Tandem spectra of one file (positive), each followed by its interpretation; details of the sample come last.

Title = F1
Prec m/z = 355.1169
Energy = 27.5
119.0492 | 142 C8H7O+
137.0597 | 359 C8H9O2+
147.0441 | 102 C9H7O2+
173.0597 | 87 C11H9O2+ (C9H10O4 lost)
175.0389 | 96 C10H7O3+ (C10H12O3 lost)
201.0546 | 999 C12H9O3+ (C8H10O3 lost)
262.0621 | 123 C17H10O3+•
265.0850 | 117 C17H13O3+ (C3H6O3 lost)
277.0859 | 111 C18H13O3+ (C2H6O3 lost)
290.0558 | 130
305.0815 | 128 C19H13O4+ (CH6O2 lost)
323.1465 | 204
325.1304 | 207
337.1076 | 144 C20H17O5+ (H2O lost)
338.1387 | 97
339.1419 | 586
340.1102 | 104
340.1496 | 406
Call: Tentative composition C20H19O6+. Estimated probability 0.86.

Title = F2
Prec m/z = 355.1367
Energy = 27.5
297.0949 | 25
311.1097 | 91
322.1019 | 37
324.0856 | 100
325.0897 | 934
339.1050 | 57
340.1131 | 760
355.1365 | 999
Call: Tentative formulas, best first: C15H24NaO8+ (90% of fragment height); C21H23O3S+ (90% of fragment height).

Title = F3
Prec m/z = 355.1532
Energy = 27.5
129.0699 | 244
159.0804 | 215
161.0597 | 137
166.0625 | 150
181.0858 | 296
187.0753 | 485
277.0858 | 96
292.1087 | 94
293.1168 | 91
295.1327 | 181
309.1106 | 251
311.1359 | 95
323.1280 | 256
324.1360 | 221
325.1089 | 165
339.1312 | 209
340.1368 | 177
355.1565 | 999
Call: Precursor loses CH4O to 323.1280, C2H6O to 309.1106, C2H4O2 to 295.1327. Tentative formulas, best first: C21H23O5+ (75% of fragment height). Under C21H23O5+: fragment formulas: 323.1280 C20H19O4+, 295.1327 C19H19O3+, 293.1168 C19H17O3+, 277.0858 C18H13O3+, 187.0753 C12H11O2+, 181.0858 C10H13O3+, 161.0597 C10H9O2+, 159.0804 C11H11O+, 129.0699 C10H9+.

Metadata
Species named by the depositors: Coptis chinensis
Mass spectrometer: Q Exactive
Title: Reference metabolome of Coptis chinensis, several tissues, redundant spectra removed
